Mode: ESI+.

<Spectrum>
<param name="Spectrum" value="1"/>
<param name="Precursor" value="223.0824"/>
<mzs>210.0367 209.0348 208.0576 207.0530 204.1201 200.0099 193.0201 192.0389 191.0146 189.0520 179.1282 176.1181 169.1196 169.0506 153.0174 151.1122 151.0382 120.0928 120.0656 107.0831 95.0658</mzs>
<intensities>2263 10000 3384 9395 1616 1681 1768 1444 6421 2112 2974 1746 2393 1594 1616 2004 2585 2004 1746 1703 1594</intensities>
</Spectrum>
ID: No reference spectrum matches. No formula scored well. Precursor loses CH5N to 192.0389, 3 H2O to 169.0506. RT 617 s.

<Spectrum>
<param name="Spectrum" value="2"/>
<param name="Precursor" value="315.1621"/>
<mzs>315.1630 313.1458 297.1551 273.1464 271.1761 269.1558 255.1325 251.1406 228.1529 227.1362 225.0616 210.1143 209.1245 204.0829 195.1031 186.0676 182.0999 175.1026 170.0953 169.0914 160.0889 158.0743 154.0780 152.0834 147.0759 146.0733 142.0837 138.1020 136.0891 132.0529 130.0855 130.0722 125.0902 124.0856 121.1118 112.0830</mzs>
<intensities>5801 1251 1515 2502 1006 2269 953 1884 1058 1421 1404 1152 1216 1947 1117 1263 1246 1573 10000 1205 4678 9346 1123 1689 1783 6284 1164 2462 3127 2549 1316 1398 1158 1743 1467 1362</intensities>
<label>"" "" "" "C17H21O3+ (C2H2O lost)" "" "C18H21O2+ (CH2O2 lost)" "" "C18H19O+ (CH2O2 + H2O lost)" "" "" "" "" "" "" "C11H15O3+" "" "" "" "" "" "" "" "" "" "" "" "" "" "" "" "" "" "" "" "" ""</label>
</Spectrum>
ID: Ion formula probably C19H23O4+. RT 644 s.

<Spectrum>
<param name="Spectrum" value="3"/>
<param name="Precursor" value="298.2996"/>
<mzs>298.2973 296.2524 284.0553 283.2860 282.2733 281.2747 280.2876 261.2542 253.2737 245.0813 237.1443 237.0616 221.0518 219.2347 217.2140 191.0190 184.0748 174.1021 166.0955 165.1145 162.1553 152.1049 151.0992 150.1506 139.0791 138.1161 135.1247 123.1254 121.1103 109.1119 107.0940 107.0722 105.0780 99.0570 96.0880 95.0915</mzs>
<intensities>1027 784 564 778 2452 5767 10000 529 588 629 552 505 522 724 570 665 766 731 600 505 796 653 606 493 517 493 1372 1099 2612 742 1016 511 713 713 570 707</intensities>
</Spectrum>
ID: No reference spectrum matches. No formula scored well. Precursor loses NH3 to 281.2747, H2O to 280.2876. RT 696 s.

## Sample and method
Species named by the depositors: Colostethus panamansis
MS platform: maXis
Extract: ethyl acetate
Medium: R2A broth
Setting: dorsal skin
Project: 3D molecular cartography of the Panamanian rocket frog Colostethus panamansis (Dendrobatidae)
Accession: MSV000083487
